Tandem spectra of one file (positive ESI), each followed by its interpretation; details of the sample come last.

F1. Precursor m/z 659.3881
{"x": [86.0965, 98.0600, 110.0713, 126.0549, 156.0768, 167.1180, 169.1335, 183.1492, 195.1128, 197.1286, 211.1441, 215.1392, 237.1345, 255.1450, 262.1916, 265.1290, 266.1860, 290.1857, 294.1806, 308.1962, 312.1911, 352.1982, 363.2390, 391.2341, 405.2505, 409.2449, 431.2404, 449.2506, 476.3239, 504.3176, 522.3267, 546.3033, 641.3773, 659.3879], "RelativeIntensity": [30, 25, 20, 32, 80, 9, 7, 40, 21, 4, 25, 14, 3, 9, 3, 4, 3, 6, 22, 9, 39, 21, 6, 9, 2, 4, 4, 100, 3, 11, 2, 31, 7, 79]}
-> Likely formula C32H50N8O7 ([M+H]+, ion C32H51N8O7+). Confidence 0.85. Eluted at 1.5 min.
Peak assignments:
  86.0965 C5H12N+
  98.0600 C5H8NO+
  110.0713 C5H8N3+
  126.0549 C6H8NO2+
  156.0768 C6H10N3O2+
  167.1180 C9H15N2O+
  169.1335 C9H17N2O+
  183.1492 C10H19N2O+
  195.1128 C10H15N2O2+
  211.1441 C11H19N2O2+
  215.1392 C10H19N2O3+
  290.1857 C16H24N3O2+
  294.1806 C15H24N3O3+
  308.1962 C16H26N3O3+
  312.1911 C15H26N3O4+
  352.1982 C16H26N5O4+
  449.2506 C21H33N6O5+
  504.3176 C26H42N5O5+
  546.3033 C26H40N7O6+
  641.3773 C32H49N8O6+
  659.3879 precursor
Candidates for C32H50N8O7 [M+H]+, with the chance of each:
  CC(C)CC(N)C(=O)N1CCCC1C(=O)N1CCCC1C(=O)N1CCCC1C(=O)NC(C(=O)NC(Cc1cnc[nH]1)C(=O)O)C(C)C (in silico): 8%
  CCC(C)C(N)C(=O)N1CCCC1C(=O)N1CCCC1C(=O)N1CCCC1C(=O)NC(C(=O)NC(Cc1cnc[nH]1)C(=O)O)C(C)C (in silico): 4%
  none of these: 88%

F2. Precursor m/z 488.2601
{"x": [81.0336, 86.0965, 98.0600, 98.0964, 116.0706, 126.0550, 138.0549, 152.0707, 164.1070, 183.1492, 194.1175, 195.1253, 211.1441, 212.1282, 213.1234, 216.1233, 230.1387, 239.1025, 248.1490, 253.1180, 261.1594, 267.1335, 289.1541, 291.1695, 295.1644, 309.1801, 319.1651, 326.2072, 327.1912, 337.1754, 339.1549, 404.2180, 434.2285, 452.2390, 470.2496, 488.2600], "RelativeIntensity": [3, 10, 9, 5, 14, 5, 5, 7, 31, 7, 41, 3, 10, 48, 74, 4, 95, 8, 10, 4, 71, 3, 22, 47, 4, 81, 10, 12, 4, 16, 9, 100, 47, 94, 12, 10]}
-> Likely formula C22H37N3O9 ([M+H]+, ion C22H38N3O9+). Confidence 0.85. Eluted at 1.5 min.
Peak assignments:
  86.0965 C5H12N+
  98.0600 C5H8NO+
  98.0964 C6H12N+
  116.0706 C5H10NO2+
  126.0550 C6H8NO2+
  138.0549 C7H8NO2+
  152.0707 C8H10NO2+
  164.1070 C10H14NO+
  183.1492 C10H19N2O+
  194.1175 C11H16NO2+
  211.1441 C11H19N2O2+
  212.1282 C11H18NO3+
  213.1234 C10H17N2O3+
  230.1387 C11H20NO4+
  239.1025 C11H15N2O4+
  248.1490 C11H22NO5+
  253.1180 C12H17N2O4+
  261.1594 C15H21N2O2+
  291.1695 C16H23N2O3+
  295.1644 C15H23N2O4+
  309.1801 C16H25N2O4+
  326.2072 C16H28N3O4+
  337.1754 C17H25N2O5+
  339.1549 C16H23N2O6+
  404.2180 C21H30N3O5+
  434.2285 C22H32N3O6+
  452.2390 C22H34N3O7+
  470.2496 C22H36N3O8+
  488.2600 precursor
Candidates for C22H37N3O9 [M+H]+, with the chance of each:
  CC(C)CC(NCC(=O)C(O)C(O)C(O)CO)C(=O)N1CCCC1C(=O)N1CCCC1C(=O)O (in silico): 9%
  CCC(C)C(NCC(=O)C(O)C(O)C(O)CO)C(=O)N1CCCC1C(=O)N1CCCC1C(=O)O (in silico): 5%
  none of these: 86%

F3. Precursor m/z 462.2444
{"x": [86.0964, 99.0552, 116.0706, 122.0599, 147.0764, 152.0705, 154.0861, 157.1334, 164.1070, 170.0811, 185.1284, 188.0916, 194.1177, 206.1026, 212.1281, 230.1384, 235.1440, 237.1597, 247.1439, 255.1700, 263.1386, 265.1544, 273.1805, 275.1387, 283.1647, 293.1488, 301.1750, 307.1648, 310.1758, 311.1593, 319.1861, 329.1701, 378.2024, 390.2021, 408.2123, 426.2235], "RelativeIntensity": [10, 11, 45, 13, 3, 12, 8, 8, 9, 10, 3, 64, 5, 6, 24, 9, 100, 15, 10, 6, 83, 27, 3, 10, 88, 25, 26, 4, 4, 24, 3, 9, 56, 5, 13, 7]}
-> Likely formula C20H35N3O9 ([M+H]+, ion C20H36N3O9+). Confidence 0.88. Eluted at 1.5 min.
Peak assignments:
  86.0964 C5H12N+
  99.0552 C4H7N2O+
  116.0706 C5H10NO2+
  122.0599 C7H8NO+
  152.0705 C8H10NO2+
  154.0861 C8H12NO2+
  157.1334 C8H17N2O+
  164.1070 C10H14NO+
  170.0811 C8H12NO3+
  188.0916 C8H14NO4+
  194.1177 C11H16NO2+
  206.1026 C8H16NO5+
  212.1281 C11H18NO3+
  230.1384 C11H20NO4+
  235.1440 C13H19N2O2+
  237.1597 C13H21N2O2+
  247.1439 C14H19N2O2+
  255.1700 C13H23N2O3+
  265.1544 C14H21N2O3+
  283.1647 C14H23N2O4+
  301.1750 C14H25N2O5+
  310.1758 C15H24N3O4+
  311.1593 C15H23N2O5+
  329.1701 C15H25N2O6+
  378.2024 C19H28N3O5+
  390.2021 C20H28N3O5+
  408.2123 C20H30N3O6+
  426.2235 C20H32N3O7+
Candidates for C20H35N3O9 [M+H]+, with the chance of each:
  CC(C)CC(NC(=O)C(C)NCC(=O)C(O)C(O)C(O)CO)C(=O)N1CCCC1C(=O)O (in silico): 7%
  CCC(C)C(NC(=O)C(C)NCC(=O)C(O)C(O)C(O)CO)C(=O)N1CCCC1C(=O)O (in silico): 5%
  none of these: 88%

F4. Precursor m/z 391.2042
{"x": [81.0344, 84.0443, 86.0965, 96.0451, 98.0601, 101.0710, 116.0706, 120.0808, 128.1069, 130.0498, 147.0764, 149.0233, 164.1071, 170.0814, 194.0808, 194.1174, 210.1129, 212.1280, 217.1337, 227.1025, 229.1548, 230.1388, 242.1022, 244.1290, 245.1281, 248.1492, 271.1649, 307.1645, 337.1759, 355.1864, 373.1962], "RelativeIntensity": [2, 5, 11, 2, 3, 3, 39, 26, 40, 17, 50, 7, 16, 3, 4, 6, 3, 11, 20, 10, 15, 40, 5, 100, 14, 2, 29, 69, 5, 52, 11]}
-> Fragments with one fitting formula: 147.0764 C5H11N2O3+, 130.0498 C5H8NO3+, 120.0808 C8H10N+, 116.0706 C5H10NO2+, 86.0965 C5H12N+, 84.0443 C4H6NO+. Often a marker: 120.0808 (phenylalanine immonium); isomers are possible. Eluted at 1.5 min.

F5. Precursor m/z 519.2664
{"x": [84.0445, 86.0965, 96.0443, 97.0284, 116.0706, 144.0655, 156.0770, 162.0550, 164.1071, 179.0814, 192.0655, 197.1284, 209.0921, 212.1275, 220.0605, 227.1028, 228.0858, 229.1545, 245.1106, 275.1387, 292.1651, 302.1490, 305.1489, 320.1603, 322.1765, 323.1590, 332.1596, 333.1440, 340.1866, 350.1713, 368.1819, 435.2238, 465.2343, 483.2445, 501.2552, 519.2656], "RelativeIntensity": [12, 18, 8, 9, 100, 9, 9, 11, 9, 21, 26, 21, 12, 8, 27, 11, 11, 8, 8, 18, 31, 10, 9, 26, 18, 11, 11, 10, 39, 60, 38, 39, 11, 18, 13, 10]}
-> Best ion formula, uncertain: C22H39N4O10+. Confidence 0.52. Eluted at 1.5 min.
Peak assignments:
  84.0445 C4H6NO+
  86.0965 C5H12N+
  96.0443 C5H6NO+
  97.0284 C5H5O2+
  116.0706 C5H10NO2+
  144.0655 C6H10NO3+
  156.0770 C6H10N3O2+
  162.0550 C9H8NO2+
  164.1071 C10H14NO+
  179.0814 C9H11N2O2+
  192.0655 C10H10NO3+
  197.1284 C10H17N2O2+
  209.0921 C10H13N2O3+
  212.1275 C11H18NO3+
  220.0605 C11H10NO4+
  227.1028 C10H15N2O4+
  228.0858 C10H14NO5+
  229.1545 C11H21N2O3+
  245.1106 C5H17N4O7+
  275.1387 C15H19N2O3+
  292.1651 C15H22N3O3+
  302.1490 C13H22N2O6+•
  320.1603 C18H24O5+•
  322.1765 C16H24N3O4+
  323.1590 C16H23N2O5+
  332.1596 C14H24N2O7+•
  340.1866 C16H26N3O5+
  350.1713 C19H26O6+•
  368.1819 C17H26N3O6+
  465.2343 C22H33N4O7+
  483.2445 C22H35N4O8+
  501.2552 C22H37N4O9+
  519.2656 precursor
Candidates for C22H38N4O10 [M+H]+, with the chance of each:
  CC(C)CC(NC(=O)C(CCC(N)=O)NCC(=O)C(O)C(O)C(O)CO)C(=O)N1CCCC1C(=O)O (in silico): 12%
  none of these: 88%

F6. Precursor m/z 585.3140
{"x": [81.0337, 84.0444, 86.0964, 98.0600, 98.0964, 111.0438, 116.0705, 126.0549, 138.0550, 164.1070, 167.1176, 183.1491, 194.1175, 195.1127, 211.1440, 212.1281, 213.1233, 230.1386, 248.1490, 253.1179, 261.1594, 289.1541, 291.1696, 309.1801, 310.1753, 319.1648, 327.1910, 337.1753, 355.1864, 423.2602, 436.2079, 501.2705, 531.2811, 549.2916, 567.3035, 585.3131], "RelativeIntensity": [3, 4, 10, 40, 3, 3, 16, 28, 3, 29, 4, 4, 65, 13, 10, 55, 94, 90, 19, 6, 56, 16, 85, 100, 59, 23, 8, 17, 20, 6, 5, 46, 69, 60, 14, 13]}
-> Likely formula C27H44N4O10 ([M+H]+, ion C27H45N4O10+). Confidence 0.88. Eluted at 1.6 min.
Peak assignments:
  86.0964 C5H12N+
  98.0600 C5H8NO+
  116.0705 C5H10NO2+
  126.0549 C6H8NO2+
  164.1070 C10H14NO+
  167.1176 C9H15N2O+
  194.1175 C11H16NO2+
  195.1127 C10H15N2O2+
  211.1440 C11H19N2O2+
  212.1281 C11H18NO3+
  213.1233 C10H17N2O3+
  230.1386 C11H20NO4+
  248.1490 C11H22NO5+
  253.1179 C12H17N2O4+
  261.1594 C15H21N2O2+
  289.1541 C16H21N2O3+
  291.1696 C16H23N2O3+
  309.1801 C16H25N2O4+
  310.1753 C15H24N3O4+
  319.1648 C17H23N2O4+
  327.1910 C16H27N2O5+
  337.1753 C17H25N2O5+
  355.1864 C17H27N2O6+
  423.2602 C21H35N4O5+
  436.2079 C21H30N3O7+
  531.2811 C27H39N4O7+
  549.2916 C27H41N4O8+
  567.3035 C27H43N4O9+
  585.3131 precursor
Candidates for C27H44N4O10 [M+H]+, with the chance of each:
  CC(C)CC(NCC(=O)C(O)C(O)C(O)CO)C(=O)N1CCCC1C(=O)N1CCCC1C(=O)N1CCCC1C(=O)O (in silico): 11%
  CCC(C)C(NCC(=O)C(O)C(O)C(O)CO)C(=O)N1CCCC1C(=O)N1CCCC1C(=O)N1CCCC1C(=O)O (in silico): 3%
  none of these: 86%

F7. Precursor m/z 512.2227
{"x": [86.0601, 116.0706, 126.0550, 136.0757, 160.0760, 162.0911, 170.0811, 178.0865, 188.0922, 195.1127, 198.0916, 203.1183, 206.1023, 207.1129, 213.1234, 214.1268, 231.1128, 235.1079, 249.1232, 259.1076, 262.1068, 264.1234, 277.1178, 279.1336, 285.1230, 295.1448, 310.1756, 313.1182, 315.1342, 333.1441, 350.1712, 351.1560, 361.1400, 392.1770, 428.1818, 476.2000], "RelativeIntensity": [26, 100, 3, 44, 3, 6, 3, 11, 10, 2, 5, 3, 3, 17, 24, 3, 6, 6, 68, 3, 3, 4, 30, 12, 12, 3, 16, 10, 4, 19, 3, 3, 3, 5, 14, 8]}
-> Best ion formula, uncertain: C23H34N3O10+. A better scan would help confirm this. Confidence 0.54. Eluted at 1.6 min.
Peak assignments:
  86.0601 C4H8NO+
  116.0706 C5H10NO2+
  136.0757 C8H10NO+
  162.0911 C10H12NO+
  178.0865 C10H12NO2+
  188.0922 C8H14NO4+
  198.0916 C13H12NO+
  207.1129 C11H15N2O2+
  213.1234 C10H17N2O3+
  231.1128 C13H15N2O2+
  235.1079 C12H15N2O3+
  249.1232 C13H17N2O3+
  277.1178 C14H17N2O4+
  279.1336 C14H19N2O4+
  285.1230 C16H17N2O3+
  310.1756 C15H24N3O4+
  333.1441 C17H21N2O5+
  428.1818 C22H26N3O6+
  476.2000 C23H30N3O8+

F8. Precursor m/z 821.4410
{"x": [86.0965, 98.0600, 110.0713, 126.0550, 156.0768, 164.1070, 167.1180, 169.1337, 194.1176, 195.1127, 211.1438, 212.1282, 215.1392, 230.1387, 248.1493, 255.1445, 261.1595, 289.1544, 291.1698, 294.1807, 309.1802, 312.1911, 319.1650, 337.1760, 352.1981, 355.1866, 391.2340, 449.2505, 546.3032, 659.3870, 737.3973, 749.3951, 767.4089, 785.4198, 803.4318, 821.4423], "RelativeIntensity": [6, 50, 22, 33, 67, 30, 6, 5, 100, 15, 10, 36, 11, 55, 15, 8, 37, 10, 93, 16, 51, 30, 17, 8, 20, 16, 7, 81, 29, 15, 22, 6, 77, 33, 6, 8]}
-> Precursor loses 2 H2O to 785.4198, 3 H2O to 767.4089, C6H10O5 to 659.3870. Fragments with one fitting formula: 86.0965 C5H12N+. Eluted at 1.6 min.

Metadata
Organism or sample type: Zea mays, Bacillus subtilis
Instrument: Q-Exactive
Study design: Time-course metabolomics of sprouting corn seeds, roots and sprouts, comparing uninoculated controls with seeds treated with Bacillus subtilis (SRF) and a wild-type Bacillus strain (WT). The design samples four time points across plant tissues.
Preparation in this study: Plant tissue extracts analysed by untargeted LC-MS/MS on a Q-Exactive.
Sample metadata: time: time point T2; material: seed
Study: Corn Time Laps II
Accession: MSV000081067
